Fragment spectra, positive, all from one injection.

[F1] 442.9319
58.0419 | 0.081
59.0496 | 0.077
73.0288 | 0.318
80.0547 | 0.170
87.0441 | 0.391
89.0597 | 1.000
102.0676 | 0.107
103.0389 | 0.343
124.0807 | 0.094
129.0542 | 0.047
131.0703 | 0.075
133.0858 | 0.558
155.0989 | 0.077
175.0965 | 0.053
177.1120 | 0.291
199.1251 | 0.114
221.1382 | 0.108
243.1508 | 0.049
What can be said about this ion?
Fragments with one fitting formula: 133.0858 C6H13O3+, 131.0703 C6H11O3+, 103.0389 C4H7O3+, 89.0597 C4H9O2+, 87.0441 C4H7O2+, 73.0288 C3H5O2+, 59.0496 C3H7O+. Often a marker: 133.0858 (polyethylene glycol unit), 89.0597 (polyethylene glycol unit); isomers are possible. Formula: undetermined. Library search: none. Retention 566 s. Energy setting: 30.

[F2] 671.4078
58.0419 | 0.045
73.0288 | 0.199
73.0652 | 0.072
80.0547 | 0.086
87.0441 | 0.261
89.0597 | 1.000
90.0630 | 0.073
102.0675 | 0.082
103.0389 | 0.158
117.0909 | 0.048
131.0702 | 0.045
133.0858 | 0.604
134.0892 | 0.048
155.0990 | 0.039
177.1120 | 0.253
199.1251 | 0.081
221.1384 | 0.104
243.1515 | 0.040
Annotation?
Fragments with one fitting formula: 133.0858 C6H13O3+, 103.0389 C4H7O3+, 89.0597 C4H9O2+, 87.0441 C4H7O2+, 73.0652 C4H9O+, 73.0288 C3H5O2+. Often a marker: 133.0858 (polyethylene glycol unit), 89.0597 (polyethylene glycol unit); isomers are possible. Formula: undetermined. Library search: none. The spectrum may be mixed. Retention 566 s. Energy setting: 30.

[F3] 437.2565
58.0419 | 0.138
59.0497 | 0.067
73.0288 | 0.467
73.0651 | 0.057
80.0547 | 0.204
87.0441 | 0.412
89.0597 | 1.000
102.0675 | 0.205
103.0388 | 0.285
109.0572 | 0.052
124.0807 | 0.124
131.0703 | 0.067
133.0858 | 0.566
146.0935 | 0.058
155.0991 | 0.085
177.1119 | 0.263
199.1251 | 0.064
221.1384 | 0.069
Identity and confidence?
Fragments with one fitting formula: 133.0858 C6H13O3+, 131.0703 C6H11O3+, 103.0388 C4H7O3+, 89.0597 C4H9O2+, 87.0441 C4H7O2+, 73.0651 C4H9O+, 73.0288 C3H5O2+, 59.0497 C3H7O+. Often a marker: 133.0858 (polyethylene glycol unit), 89.0597 (polyethylene glycol unit); isomers are possible. Formula: undetermined. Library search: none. The spectrum may be mixed. Retention 566 s. Energy setting: 30.

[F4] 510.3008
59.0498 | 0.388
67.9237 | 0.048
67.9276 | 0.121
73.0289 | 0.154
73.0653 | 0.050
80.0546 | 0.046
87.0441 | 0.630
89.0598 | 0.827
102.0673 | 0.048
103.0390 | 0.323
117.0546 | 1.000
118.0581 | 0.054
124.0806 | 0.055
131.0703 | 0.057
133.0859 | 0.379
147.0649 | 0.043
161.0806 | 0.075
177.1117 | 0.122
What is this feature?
Fragments with one fitting formula: 133.0859 C6H13O3+, 131.0703 C6H11O3+, 117.0546 C5H9O3+, 103.0390 C4H7O3+, 89.0598 C4H9O2+, 87.0441 C4H7O2+, 73.0653 C4H9O+, 73.0289 C3H5O2+, 59.0498 C3H7O+. Often a marker: 133.0859 (polyethylene glycol unit), 89.0598 (polyethylene glycol unit); isomers are possible. Formula: undetermined. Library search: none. Retention 572 s. Energy setting: 30.

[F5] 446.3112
60.0813 | 0.146 C3H10N+
67.0549 | 0.035 C5H7+
81.0702 | 0.038 C6H9+
85.0285 | 0.475 C4H5O2+
89.0597 | 0.065 C4H9O2+
93.0698 | 0.057 C7H9+
107.0854 | 0.039 C8H11+
121.1012 | 0.110 C9H13+
133.1009 | 0.046 C10H13+
135.1163 | 0.049 C10H15+
137.0963 | 0.038 C9H13O+
144.1020 | 0.047 C7H14NO2+
147.1168 | 0.036 C11H15+
213.1637 | 0.045 C16H21+
231.1739 | 0.041 C16H23O+
249.1848 | 0.172
351.2166 | 0.048 C20H31O5+ (C3H13NO2 lost)
446.3109 | 1.000 C23H44NO7+ precursor
Which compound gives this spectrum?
Tentatively the lipid CAR 16:1;O3 (C23H43NO7, [M+H]+). Estimated probability 0.86. Retention 573 s. Energy setting: 30.

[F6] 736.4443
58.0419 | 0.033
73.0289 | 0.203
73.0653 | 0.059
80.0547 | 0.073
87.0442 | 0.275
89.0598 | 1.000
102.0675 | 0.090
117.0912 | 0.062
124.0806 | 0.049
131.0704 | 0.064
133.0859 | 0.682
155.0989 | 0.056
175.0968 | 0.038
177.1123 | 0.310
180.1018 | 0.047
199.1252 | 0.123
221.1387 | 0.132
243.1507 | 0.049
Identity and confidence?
Fragments with one fitting formula: 133.0859 C6H13O3+, 131.0704 C6H11O3+, 117.0912 C6H13O2+, 89.0598 C4H9O2+, 87.0442 C4H7O2+, 73.0653 C4H9O+, 73.0289 C3H5O2+. Often a marker: 133.0859 (polyethylene glycol unit), 89.0598 (polyethylene glycol unit); isomers are possible. Formula: undetermined. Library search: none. Retention 581 s. Energy setting: 30.

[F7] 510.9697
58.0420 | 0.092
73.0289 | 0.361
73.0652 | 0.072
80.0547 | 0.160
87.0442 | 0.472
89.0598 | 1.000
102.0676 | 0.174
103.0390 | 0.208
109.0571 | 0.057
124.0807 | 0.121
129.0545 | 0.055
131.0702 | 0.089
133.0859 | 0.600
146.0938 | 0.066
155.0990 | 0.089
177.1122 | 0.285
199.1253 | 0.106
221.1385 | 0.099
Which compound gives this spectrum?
Fragments with one fitting formula: 133.0859 C6H13O3+, 131.0702 C6H11O3+, 129.0545 C6H9O3+, 103.0390 C4H7O3+, 89.0598 C4H9O2+, 87.0442 C4H7O2+, 73.0652 C4H9O+, 73.0289 C3H5O2+. Often a marker: 133.0859 (polyethylene glycol unit), 89.0598 (polyethylene glycol unit); isomers are possible. Formula: undetermined. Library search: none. The spectrum may be mixed. Retention 588 s. Energy setting: 30.

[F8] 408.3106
59.0498 | 0.134 C3H7O+
81.0703 | 0.092 C6H9+
87.0445 | 0.119 C4H7O2+
89.0600 | 0.254
100.0756 | 0.176 C5H10NO+
107.0858 | 0.095 C8H11+
117.0544 | 0.215 C5H9O3+
133.0860 | 0.149
149.0235 | 0.162 C8H5O3+
159.1173 | 0.096 C12H15+
193.0500 | 0.278 C10H9O4+
209.1323 | 0.150 C16H17+ (C8H25NO4 lost)
227.1436 | 0.101
319.2421 | 0.191 C24H31+ (H11NO4 lost)
337.2534 | 0.423 C24H33O+ (H9NO3 lost)
354.2795 | 1.000 C24H36NO+ (3 H2O lost)
355.2821 | 0.126
372.2905 | 0.486 C24H38NO2+ (2 H2O lost)
Best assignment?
[M+H]+ of C24H41NO4; best candidate, uncertain: CC(CCC(N)=O)C1CCC2C3C(O)CC4CC(O)CCC4(C)C3CC(O)C12C. Class: Steroids and steroid derivatives. Estimated probability 0.67. Retention 590 s. Energy setting: 30.
Ranked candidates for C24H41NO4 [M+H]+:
  CC(CCC(N)=O)C1CCC2C3C(O)CC4CC(O)CCC4(C)C3CC(O)C12C (67%)
  something else (33%)

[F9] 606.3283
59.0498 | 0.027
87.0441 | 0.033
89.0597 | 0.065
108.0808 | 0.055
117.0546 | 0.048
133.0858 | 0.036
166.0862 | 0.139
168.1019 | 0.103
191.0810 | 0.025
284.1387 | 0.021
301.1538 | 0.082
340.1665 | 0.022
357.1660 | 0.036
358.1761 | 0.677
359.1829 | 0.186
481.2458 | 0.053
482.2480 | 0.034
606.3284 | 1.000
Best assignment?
Fragments with one fitting formula: 133.0858 C6H13O3+, 117.0546 C5H9O3+, 108.0808 C7H10N+, 89.0597 C4H9O2+. Formula: undetermined. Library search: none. Retention 591 s. Energy setting: 30.

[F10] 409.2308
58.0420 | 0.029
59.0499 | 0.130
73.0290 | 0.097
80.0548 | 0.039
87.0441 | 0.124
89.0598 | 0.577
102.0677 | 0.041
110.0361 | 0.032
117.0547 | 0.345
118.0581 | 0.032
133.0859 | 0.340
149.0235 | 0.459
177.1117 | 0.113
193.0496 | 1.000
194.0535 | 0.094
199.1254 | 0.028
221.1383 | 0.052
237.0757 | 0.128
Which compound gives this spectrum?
Fragments with one fitting formula: 133.0859 C6H13O3+, 117.0547 C5H9O3+, 89.0598 C4H9O2+, 87.0441 C4H7O2+, 73.0290 C3H5O2+, 59.0499 C3H7O+. Often a marker: 133.0859 (polyethylene glycol unit), 89.0598 (polyethylene glycol unit); isomers are possible. Formula: undetermined. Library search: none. The spectrum may be mixed. Retention 594 s. Energy setting: 30.

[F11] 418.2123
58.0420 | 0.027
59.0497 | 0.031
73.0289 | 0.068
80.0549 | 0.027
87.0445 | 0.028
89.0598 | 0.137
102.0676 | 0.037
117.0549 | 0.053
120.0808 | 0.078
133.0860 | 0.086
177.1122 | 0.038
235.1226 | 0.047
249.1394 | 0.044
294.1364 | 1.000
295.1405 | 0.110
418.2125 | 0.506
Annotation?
Fragments with one fitting formula: 133.0860 C6H13O3+, 120.0808 C8H10N+, 117.0549 C5H9O3+, 89.0598 C4H9O2+, 73.0289 C3H5O2+. Candidate ion formulas, none certain: C25H28N3O3+ (score 0.48, explains 81%). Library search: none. Retention 595 s. Energy setting: 30.

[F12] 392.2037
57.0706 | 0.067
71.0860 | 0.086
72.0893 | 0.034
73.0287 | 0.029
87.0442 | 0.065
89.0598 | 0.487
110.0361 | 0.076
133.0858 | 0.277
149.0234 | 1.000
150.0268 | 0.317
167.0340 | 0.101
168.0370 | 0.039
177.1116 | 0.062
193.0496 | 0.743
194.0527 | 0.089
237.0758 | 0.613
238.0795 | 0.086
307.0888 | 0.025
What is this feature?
Fragments with one fitting formula: 133.0858 C6H13O3+, 89.0598 C4H9O2+, 87.0442 C4H7O2+, 71.0860 C5H11+, 57.0706 C4H9+. Often a marker: 133.0858 (polyethylene glycol unit), 89.0598 (polyethylene glycol unit); isomers are possible. Formula: undetermined. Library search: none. Retention 596 s. Energy setting: 30.

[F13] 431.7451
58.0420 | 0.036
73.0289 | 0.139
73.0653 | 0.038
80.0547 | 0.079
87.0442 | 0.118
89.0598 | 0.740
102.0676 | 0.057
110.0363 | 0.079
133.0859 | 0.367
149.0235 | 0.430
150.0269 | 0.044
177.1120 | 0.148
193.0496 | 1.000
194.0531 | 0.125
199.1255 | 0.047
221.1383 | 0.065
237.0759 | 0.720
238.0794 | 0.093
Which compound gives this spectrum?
Fragments with one fitting formula: 133.0859 C6H13O3+, 89.0598 C4H9O2+, 87.0442 C4H7O2+, 73.0289 C3H5O2+. Often a marker: 133.0859 (polyethylene glycol unit), 89.0598 (polyethylene glycol unit); isomers are possible. Formula: undetermined. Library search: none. The spectrum may be mixed. Retention 600 s. Energy setting: 30.

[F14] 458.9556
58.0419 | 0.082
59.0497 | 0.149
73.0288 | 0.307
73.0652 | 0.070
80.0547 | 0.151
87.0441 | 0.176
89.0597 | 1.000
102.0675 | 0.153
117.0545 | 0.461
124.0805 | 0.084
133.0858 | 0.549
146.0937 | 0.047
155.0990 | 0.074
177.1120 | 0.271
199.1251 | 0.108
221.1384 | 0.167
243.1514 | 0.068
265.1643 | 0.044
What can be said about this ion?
Fragments with one fitting formula: 133.0858 C6H13O3+, 117.0545 C5H9O3+, 89.0597 C4H9O2+, 87.0441 C4H7O2+, 73.0652 C4H9O+, 73.0288 C3H5O2+, 59.0497 C3H7O+. Often a marker: 133.0858 (polyethylene glycol unit), 89.0597 (polyethylene glycol unit); isomers are possible. Formula: undetermined. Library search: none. The spectrum may be mixed. Retention 607 s. Energy setting: 30.

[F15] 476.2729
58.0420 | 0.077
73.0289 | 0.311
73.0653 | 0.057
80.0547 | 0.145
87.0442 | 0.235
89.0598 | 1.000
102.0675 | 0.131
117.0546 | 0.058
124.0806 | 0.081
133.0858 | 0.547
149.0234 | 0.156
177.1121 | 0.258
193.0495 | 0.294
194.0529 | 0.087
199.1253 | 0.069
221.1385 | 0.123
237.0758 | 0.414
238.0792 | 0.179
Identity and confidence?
Fragments with one fitting formula: 133.0858 C6H13O3+, 117.0546 C5H9O3+, 89.0598 C4H9O2+, 87.0442 C4H7O2+, 73.0653 C4H9O+, 73.0289 C3H5O2+. Often a marker: 133.0858 (polyethylene glycol unit), 89.0598 (polyethylene glycol unit); isomers are possible. Formula: undetermined. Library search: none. The spectrum may be mixed. Retention 614 s. Energy setting: 30.

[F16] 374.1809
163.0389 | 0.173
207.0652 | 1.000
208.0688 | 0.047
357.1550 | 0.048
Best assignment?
Composition C17H28NO8+; not identified further. Another ion of the same compound would help confirm this. Some main peaks are unassigned, so the spectrum may be mixed. Retention 617 s. Energy setting: 30.

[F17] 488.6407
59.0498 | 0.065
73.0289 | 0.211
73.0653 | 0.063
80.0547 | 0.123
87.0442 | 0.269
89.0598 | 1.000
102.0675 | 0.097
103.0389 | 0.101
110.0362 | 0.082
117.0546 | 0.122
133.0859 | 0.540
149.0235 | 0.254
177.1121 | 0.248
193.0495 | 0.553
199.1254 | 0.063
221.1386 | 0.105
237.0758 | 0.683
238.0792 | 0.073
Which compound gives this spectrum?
Fragments with one fitting formula: 133.0859 C6H13O3+, 117.0546 C5H9O3+, 103.0389 C4H7O3+, 89.0598 C4H9O2+, 87.0442 C4H7O2+, 73.0653 C4H9O+, 73.0289 C3H5O2+, 59.0498 C3H7O+. Often a marker: 133.0859 (polyethylene glycol unit), 89.0598 (polyethylene glycol unit); isomers are possible. Formula: undetermined. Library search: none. The spectrum may be mixed. Retention 617 s. Energy setting: 30.

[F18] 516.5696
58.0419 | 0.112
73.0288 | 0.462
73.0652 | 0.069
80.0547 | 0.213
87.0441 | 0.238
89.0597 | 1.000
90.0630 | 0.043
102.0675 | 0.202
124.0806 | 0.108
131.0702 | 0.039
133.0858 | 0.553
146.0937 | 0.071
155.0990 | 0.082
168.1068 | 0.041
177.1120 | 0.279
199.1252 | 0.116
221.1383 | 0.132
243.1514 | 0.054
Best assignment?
Fragments with one fitting formula: 133.0858 C6H13O3+, 89.0597 C4H9O2+, 87.0441 C4H7O2+, 73.0652 C4H9O+, 73.0288 C3H5O2+. Often a marker: 133.0858 (polyethylene glycol unit), 89.0597 (polyethylene glycol unit); isomers are possible. Formula: undetermined. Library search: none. The spectrum may be mixed. Retention 626 s. Energy setting: 30.

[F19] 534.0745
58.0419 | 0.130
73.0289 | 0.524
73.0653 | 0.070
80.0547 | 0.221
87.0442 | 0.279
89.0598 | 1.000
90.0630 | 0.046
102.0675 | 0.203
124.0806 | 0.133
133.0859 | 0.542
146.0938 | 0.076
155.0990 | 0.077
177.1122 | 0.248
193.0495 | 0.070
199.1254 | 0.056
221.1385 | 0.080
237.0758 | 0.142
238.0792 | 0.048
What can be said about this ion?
Fragments with one fitting formula: 133.0859 C6H13O3+, 89.0598 C4H9O2+, 87.0442 C4H7O2+, 73.0653 C4H9O+, 73.0289 C3H5O2+. Often a marker: 133.0859 (polyethylene glycol unit), 89.0598 (polyethylene glycol unit); isomers are possible. Formula: undetermined. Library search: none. The spectrum may be mixed. Retention 630 s. Energy setting: 30.

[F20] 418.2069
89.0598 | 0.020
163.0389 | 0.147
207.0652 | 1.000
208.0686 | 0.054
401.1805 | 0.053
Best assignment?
Formula: undetermined. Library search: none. Retention 631 s. Energy setting: 30.

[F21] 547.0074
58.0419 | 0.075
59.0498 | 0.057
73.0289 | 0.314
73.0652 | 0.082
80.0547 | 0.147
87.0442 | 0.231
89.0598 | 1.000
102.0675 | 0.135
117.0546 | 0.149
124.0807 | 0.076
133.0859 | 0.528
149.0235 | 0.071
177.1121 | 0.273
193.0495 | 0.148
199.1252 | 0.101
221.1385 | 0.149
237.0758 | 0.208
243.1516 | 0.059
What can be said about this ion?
Fragments with one fitting formula: 133.0859 C6H13O3+, 117.0546 C5H9O3+, 89.0598 C4H9O2+, 87.0442 C4H7O2+, 73.0652 C4H9O+, 73.0289 C3H5O2+, 59.0498 C3H7O+. Often a marker: 133.0859 (polyethylene glycol unit), 89.0598 (polyethylene glycol unit); isomers are possible. Candidate ion formulas, none certain: C12H21O20P2+ (score 0.10, explains 89%). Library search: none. The spectrum may be mixed. Retention 632 s. Energy setting: 30.

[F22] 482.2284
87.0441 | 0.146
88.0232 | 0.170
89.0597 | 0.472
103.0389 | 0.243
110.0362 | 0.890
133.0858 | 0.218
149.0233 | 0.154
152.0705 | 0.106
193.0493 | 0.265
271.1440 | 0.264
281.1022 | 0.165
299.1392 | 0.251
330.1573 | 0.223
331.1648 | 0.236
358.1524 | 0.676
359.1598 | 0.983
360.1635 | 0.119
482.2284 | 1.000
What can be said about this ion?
Candidate ion formulas, none certain: C26H32N3O6+ (score 0.55, explains 89%). Top candidate: [M+H]+ of C26H31N3O6. Under C26H32N3O6+: assigned ions: 359.1598 C19H23N2O5+, 331.1648 C18H23N2O4+, 299.1392 C17H19N2O3+, 281.1022 C14H17O6+, 271.1440 C16H19N2O2+, 193.0493 C10H9O4+, 152.0705 C8H10NO2+, 149.0233 C8H5O3+, 103.0389 C4H7O3+, 87.0441 C4H7O2+. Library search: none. The spectrum may be mixed. Retention 633 s. Energy setting: 30.

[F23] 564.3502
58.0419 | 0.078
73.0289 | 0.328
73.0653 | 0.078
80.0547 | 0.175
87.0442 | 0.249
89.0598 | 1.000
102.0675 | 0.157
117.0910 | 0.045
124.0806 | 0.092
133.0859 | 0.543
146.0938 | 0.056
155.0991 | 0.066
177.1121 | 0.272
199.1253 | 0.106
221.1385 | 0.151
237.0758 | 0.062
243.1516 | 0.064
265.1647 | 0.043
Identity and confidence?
Fragments with one fitting formula: 133.0859 C6H13O3+, 89.0598 C4H9O2+, 87.0442 C4H7O2+, 73.0653 C4H9O+, 73.0289 C3H5O2+. Often a marker: 133.0859 (polyethylene glycol unit), 89.0598 (polyethylene glycol unit); isomers are possible. Formula: undetermined. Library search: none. The spectrum may be mixed. Retention 636 s. Energy setting: 30.

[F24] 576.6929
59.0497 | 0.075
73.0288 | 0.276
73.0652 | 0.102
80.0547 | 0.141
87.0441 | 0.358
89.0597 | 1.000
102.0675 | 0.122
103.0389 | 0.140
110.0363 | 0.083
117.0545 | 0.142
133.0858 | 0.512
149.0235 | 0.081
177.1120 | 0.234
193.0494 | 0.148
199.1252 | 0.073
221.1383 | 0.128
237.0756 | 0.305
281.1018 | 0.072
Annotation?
Fragments with one fitting formula: 133.0858 C6H13O3+, 117.0545 C5H9O3+, 103.0389 C4H7O3+, 89.0597 C4H9O2+, 87.0441 C4H7O2+, 73.0652 C4H9O+, 73.0288 C3H5O2+, 59.0497 C3H7O+. Often a marker: 133.0858 (polyethylene glycol unit), 89.0597 (polyethylene glycol unit); isomers are possible. Formula: undetermined. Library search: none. The spectrum may be mixed. Retention 639 s. Energy setting: 30.

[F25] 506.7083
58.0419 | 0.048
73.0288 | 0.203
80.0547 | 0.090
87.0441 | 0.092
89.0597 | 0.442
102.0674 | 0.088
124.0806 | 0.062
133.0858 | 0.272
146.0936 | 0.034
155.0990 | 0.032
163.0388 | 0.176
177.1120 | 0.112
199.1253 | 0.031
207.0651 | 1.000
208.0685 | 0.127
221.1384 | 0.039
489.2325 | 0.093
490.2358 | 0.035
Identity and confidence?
Fragments with one fitting formula: 133.0858 C6H13O3+, 89.0597 C4H9O2+, 87.0441 C4H7O2+, 73.0288 C3H5O2+. Often a marker: 133.0858 (polyethylene glycol unit), 89.0597 (polyethylene glycol unit); isomers are possible. Formula: undetermined. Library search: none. The spectrum may be mixed. Retention 653 s. Energy setting: 30.

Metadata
Mass spectrometer: Thermo Scientific Q Exactive Plus
